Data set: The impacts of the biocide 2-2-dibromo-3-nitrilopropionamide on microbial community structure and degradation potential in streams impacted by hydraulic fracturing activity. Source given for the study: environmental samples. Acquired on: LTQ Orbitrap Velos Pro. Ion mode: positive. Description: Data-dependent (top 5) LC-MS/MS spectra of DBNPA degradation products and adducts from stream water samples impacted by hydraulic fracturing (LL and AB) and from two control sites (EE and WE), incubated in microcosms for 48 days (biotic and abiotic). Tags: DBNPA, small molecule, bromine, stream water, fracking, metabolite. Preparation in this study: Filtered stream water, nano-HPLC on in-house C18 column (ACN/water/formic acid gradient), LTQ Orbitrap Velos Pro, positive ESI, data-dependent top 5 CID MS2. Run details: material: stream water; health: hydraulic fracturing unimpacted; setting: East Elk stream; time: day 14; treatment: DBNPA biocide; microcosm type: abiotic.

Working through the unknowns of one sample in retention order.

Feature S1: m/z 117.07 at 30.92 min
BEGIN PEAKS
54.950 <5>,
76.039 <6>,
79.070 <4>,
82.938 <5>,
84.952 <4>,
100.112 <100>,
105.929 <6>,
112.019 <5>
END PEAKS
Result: No confident match or formula.

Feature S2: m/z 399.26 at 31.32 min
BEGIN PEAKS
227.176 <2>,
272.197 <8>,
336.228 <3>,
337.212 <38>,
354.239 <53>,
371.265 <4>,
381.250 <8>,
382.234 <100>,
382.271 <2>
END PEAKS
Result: Unknown.

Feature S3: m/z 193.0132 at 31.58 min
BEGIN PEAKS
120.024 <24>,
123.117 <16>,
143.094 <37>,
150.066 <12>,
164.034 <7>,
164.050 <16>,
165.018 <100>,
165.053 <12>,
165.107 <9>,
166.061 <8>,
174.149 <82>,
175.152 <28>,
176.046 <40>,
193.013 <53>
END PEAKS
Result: Unknown.

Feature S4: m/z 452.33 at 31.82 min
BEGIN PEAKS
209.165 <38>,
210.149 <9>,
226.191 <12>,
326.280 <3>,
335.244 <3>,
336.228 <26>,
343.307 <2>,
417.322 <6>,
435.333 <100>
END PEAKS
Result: Tentative composition C24H43N4O4+. The selected precursor is its M+1 isotope peak.

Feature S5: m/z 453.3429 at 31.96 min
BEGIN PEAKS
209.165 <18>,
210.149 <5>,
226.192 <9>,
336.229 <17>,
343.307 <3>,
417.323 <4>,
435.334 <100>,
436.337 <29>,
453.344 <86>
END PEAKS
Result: Unassigned.

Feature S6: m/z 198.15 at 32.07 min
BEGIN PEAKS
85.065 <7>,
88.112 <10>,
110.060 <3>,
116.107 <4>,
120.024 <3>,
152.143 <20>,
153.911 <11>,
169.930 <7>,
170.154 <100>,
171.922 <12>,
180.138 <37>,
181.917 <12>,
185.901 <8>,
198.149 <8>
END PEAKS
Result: Unknown.

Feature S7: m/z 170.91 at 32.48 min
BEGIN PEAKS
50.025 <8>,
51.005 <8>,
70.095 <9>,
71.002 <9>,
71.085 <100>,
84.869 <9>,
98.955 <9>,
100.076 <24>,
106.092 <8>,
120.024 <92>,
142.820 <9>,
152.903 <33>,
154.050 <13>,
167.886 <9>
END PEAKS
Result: Unknown.

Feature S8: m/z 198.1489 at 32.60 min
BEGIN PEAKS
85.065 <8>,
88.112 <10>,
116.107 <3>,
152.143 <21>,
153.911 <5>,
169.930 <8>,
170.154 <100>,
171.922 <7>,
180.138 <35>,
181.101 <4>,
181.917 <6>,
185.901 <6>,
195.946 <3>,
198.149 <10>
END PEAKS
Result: Not annotated.
